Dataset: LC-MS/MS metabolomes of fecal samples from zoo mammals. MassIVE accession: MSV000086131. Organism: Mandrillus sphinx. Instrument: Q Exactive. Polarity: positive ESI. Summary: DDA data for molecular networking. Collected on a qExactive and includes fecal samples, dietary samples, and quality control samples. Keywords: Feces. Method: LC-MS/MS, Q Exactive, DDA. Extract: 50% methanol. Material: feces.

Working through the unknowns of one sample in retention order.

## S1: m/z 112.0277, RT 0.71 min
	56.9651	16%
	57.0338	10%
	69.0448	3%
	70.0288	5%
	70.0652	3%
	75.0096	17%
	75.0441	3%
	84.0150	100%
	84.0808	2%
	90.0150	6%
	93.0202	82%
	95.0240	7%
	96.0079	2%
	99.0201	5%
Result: Fragments with one fitting formula: 95.0240 C4H3N2O+.

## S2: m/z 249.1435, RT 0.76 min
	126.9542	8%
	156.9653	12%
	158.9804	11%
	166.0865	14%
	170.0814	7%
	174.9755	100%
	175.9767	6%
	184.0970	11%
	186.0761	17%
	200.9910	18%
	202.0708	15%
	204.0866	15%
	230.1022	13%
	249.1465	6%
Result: Tentative composition C10H21N2O5+. Another ion of the same compound would help confirm this. Much of the strong signal is not assigned to this ion.

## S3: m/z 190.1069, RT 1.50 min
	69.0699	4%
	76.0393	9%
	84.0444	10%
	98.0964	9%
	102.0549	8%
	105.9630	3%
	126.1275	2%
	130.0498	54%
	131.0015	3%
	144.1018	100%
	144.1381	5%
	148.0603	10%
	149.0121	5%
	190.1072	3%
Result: Ion formula C8H16NO4+; adduct and structure open. Likely class: Carboxylic acids and derivatives. A better scan would help confirm this.
Peak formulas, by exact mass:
76.0393: C2H6NO2+
84.0444: C4H6NO+
98.0964: C6H12N+ (loss of C2H4O4)
102.0549: C4H8NO2+ (loss of C4H8O2)
130.0498: C5H8NO3+ (loss of C3H8O)
144.1018: C7H14NO2+ (loss of CH2O2)
148.0603: C5H10NO4+ (loss of C3H6)
190.1072: C8H16NO4+ precursor

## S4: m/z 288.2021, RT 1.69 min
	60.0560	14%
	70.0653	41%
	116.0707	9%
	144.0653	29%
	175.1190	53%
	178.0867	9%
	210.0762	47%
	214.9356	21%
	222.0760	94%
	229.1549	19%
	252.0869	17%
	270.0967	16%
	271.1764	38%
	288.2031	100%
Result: Tentative composition C12H26N5O3+.

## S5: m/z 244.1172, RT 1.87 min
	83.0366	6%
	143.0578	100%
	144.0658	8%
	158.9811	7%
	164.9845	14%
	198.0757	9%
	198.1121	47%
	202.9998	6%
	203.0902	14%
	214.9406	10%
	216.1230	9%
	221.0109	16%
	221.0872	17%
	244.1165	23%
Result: Tentative composition C11H18NO5+. Likely class: Carboxylic acids and derivatives.
Peak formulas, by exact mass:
144.0658: C6H10NO3+
198.0757: C9H12NO4+ (loss of C2H6O)
198.1121: C10H16NO3+ (loss of CH2O2)
216.1230: C10H18NO4+ (loss of CO)
244.1165: C11H18NO5+ precursor

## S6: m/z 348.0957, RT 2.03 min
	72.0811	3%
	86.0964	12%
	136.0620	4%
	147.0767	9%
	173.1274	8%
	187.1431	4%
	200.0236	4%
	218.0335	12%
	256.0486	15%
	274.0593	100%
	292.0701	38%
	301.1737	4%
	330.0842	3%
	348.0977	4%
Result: Fragments with one fitting formula: 147.0767 C5H11N2O3+, 86.0964 C5H12N+.

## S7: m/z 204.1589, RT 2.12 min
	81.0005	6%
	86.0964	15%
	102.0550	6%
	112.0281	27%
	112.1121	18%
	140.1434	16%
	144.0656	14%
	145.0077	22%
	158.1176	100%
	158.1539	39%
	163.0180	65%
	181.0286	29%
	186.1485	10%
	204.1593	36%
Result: Ion C10H22NO3+, likely [M+H]+ of C10H21NO3; structure open. Likely class: Carboxylic acids and derivatives.
Peak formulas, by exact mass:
86.0964: C5H12N+
102.0550: C4H8NO2+
112.1121: C7H14N+ (loss of C3H8O3)
140.1434: C9H18N+ (loss of CH2O2 + H2O)
158.1176: C8H16NO2+ (loss of C2H6O)
158.1539: C9H20NO+ (loss of CH2O2)
186.1485: C10H20NO2+ (loss of H2O)
204.1593: C10H22NO3+ precursor

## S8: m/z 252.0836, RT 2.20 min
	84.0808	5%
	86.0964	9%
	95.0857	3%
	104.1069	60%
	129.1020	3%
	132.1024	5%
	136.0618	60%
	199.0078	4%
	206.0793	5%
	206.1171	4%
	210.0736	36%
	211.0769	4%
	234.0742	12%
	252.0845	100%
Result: Precursor loses H2O to 234.0742, C2H2O to 210.0736. Fragments with one fitting formula: 136.0618 C5H6N5+, 132.1024 C6H14NO2+, 95.0857 C7H11+, 86.0964 C5H12N+, 84.0808 C5H10N+. Often a marker: 136.0618 (protonated adenine), 86.0964 (leucine or isoleucine immonium); isomers are possible.

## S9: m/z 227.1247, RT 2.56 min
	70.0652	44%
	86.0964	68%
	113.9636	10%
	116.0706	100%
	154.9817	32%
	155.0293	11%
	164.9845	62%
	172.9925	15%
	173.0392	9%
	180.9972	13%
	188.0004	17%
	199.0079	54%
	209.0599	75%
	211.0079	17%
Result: No annotation.

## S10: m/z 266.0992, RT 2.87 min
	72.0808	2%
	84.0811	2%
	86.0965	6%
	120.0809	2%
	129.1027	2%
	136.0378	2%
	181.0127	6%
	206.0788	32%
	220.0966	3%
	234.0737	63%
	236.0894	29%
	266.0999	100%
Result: Tentative composition C11H17NNaO5+.
Peak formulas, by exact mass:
86.0965: C5H12N+
206.0788: C9H13NNaO3+ (loss of C2H4O2)
234.0737: C10H13NNaO4+ (loss of CH4O)
236.0894: C10H15NNaO4+ (loss of CH2O)
266.0999: C11H17NNaO5+ precursor

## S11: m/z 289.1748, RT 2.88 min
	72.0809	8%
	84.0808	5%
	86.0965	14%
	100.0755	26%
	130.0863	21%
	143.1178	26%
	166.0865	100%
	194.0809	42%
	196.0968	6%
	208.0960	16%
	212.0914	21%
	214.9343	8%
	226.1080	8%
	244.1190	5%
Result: Ion C13H25N2O5+, likely [M+H]+ of C13H24N2O5; structure open. Likely class: Carboxylic acids and derivatives. A better scan would help confirm this.
Peak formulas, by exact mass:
72.0809: C4H10N+
84.0808: C5H10N+
86.0965: C5H12N+
100.0755: C5H10NO+
130.0863: C6H12NO2+
143.1178: C7H15N2O+
194.0809: C10H12NO3+ (loss of C3H13NO2)
196.0968: C10H14NO3+ (loss of C3H11NO2)
208.0960: C11H14NO3+ (loss of C2H11NO2)
212.0914: C10H14NO4+ (loss of C3H11NO)
226.1080: C11H16NO4+ (loss of C2H9NO)

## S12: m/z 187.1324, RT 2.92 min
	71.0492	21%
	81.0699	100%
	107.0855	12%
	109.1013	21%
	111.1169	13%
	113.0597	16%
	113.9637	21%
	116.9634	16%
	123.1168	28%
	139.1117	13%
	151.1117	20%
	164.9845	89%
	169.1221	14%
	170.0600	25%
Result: Tentative composition C10H19O3+.
Peak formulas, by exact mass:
71.0492: C4H7O+
81.0699: C6H9+
107.0855: C8H11+ (loss of C2H8O3)
109.1013: C8H13+ (loss of C2H6O3)
111.1169: C8H15+ (loss of C2H4O3)
113.0597: C6H9O2+ (loss of C4H10O)
123.1168: C9H15+ (loss of CH2O2 + H2O)
139.1117: C9H15O+ (loss of CH4O2)
151.1117: C10H15O+ (loss of 2 H2O)
169.1221: C10H17O2+ (loss of H2O)

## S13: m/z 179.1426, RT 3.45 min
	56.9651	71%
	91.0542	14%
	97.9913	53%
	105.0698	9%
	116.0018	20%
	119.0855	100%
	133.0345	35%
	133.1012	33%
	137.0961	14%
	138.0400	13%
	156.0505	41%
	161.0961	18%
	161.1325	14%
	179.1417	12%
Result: Ion formula C12H19O+; adduct and structure open. Much of the strong signal is not assigned to this ion.

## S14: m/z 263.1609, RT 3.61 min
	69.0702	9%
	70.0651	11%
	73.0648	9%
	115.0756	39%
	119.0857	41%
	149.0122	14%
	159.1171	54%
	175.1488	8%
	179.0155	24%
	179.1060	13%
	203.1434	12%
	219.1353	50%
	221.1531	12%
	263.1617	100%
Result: Fragments with one fitting formula: 115.0756 C6H11O2+, 73.0648 C4H9O+, 70.0651 C4H8N+, 69.0702 C5H9+. Often a marker: 70.0651 (proline immonium); isomers are possible.

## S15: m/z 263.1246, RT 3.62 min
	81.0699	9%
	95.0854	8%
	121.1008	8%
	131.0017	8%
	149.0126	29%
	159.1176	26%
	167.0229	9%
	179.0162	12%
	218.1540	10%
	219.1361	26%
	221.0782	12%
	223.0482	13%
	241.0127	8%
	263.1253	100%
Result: Precursor loses C3H6 to 221.0782, CO2 to 219.1361. Fragments with one fitting formula: 121.1008 C9H13+, 95.0854 C7H11+, 81.0699 C6H9+.

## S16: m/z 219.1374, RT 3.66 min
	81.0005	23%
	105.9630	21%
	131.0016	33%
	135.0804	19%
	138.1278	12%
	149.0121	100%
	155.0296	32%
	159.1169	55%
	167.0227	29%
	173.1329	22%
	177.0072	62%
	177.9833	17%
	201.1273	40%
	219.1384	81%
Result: Tentative composition C14H19O2+. Much of the strong signal is not assigned to this ion.

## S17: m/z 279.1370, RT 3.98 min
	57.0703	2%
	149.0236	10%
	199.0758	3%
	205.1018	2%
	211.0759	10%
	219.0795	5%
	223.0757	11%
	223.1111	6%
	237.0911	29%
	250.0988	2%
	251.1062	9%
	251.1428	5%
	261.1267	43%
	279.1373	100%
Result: Ion formula C19H19O2+; adduct and structure open. A better scan would help confirm this.
Peak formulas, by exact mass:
57.0703: C4H9+
199.0758: C13H11O2+ (loss of C6H8)
205.1018: C16H13+ (loss of C3H6O2)
211.0759: C14H11O2+ (loss of C5H8)
219.0795: C16H11O+ (loss of C3H8O)
223.0757: C15H11O2+ (loss of C4H8)
223.1111: C16H15O+ (loss of C3H4O)
237.0911: C16H13O2+ (loss of C3H6)
251.1062: C17H15O2+ (loss of C2H4)
251.1428: C18H19O+ (loss of CO)
261.1267: C19H17O+ (loss of H2O)
279.1373: C19H19O2+ precursor

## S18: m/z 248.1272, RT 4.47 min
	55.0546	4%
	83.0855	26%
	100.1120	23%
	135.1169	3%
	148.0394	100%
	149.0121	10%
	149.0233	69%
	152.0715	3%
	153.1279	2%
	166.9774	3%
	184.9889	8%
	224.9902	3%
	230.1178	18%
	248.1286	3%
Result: [M+H]+ of C14H17NO3, probably 2-(cyclohexylcarbamoyl)benzoic acid, O=C(O)c1ccccc1C(=O)NC1CCCCC1. Likely class: Benzene and substituted derivatives.
Ranked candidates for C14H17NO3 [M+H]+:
2-(cyclohexylcarbamoyl)benzoic acid, O=C(O)c1ccccc1C(=O)NC1CCCCC1 (0.75)
none of these (0.25)
Peak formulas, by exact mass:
83.0855: C6H11+ (*C1CCCCC1)
100.1120: C6H14N+ (*NC1CCCCC1)
148.0394: C8H6NO2+
149.0233: C8H5O3+ (*C(=O)c1ccccc1C(=O)O)
230.1178: C14H16NO2+ (loss of H2O)
248.1286: C14H18NO3+ precursor

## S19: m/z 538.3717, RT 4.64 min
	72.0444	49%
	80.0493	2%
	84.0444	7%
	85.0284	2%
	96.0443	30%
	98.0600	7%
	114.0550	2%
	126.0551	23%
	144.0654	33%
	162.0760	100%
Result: Tentative composition C30H52NO7+. Likely class: Steroids and steroid derivatives.
Peak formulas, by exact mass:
72.0444: C3H6NO+
84.0444: C4H6NO+
96.0443: C5H6NO+
98.0600: C5H8NO+
126.0551: C6H8NO2+
144.0654: C6H10NO3+
162.0760: C6H12NO4+

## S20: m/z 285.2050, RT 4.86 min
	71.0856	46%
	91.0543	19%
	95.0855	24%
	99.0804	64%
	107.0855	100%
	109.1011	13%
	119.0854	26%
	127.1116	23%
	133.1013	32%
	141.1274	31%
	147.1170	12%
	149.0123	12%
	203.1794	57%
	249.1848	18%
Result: Ion C16H29O4+, likely [M+H]+ of C16H28O4; structure open.
Peak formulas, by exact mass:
71.0856: C5H11+
91.0543: C7H7+
95.0855: C7H11+
99.0804: C6H11O+
107.0855: C8H11+
109.1011: C8H13+
119.0854: C9H11+
127.1116: C8H15O+
133.1013: C10H13+
141.1274: C9H17O+
147.1170: C11H15+
203.1794: C15H23+ (loss of CH6O4)
249.1848: C16H25O2+ (loss of 2 H2O)

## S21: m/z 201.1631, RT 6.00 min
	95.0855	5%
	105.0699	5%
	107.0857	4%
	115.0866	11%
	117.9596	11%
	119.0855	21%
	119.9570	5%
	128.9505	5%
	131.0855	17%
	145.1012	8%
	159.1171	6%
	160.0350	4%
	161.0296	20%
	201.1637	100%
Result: Ion formula C15H21+; adduct and structure open.

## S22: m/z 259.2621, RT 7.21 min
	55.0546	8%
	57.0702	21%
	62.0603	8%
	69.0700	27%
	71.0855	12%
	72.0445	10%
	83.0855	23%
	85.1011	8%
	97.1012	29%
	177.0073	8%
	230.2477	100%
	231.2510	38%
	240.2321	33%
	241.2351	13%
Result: Ion C16H35O2+, likely [M+H]+ of C16H34O2; structure open. Much of the strong signal is not assigned to this ion.

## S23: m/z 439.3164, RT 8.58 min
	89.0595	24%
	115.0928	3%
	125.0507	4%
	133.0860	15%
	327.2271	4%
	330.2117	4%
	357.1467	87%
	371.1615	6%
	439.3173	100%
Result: Ion formula C27H44NaO3+; adduct and structure open. Another ion of the same compound would help confirm this.

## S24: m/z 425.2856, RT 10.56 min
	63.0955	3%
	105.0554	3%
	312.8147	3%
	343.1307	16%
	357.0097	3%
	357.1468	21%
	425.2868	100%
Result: Tentative composition C22H42NaO6+.

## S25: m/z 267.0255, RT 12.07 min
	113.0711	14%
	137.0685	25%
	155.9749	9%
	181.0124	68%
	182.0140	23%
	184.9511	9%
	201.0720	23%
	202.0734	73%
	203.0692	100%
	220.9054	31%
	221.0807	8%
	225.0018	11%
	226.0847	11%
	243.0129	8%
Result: No confident match or formula.

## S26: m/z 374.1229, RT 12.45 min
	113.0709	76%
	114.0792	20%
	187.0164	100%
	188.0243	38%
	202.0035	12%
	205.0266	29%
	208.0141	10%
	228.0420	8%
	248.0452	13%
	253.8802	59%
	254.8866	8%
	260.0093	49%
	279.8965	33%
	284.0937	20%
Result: Fragments with one fitting formula: 113.0709 C5H9N2O+.
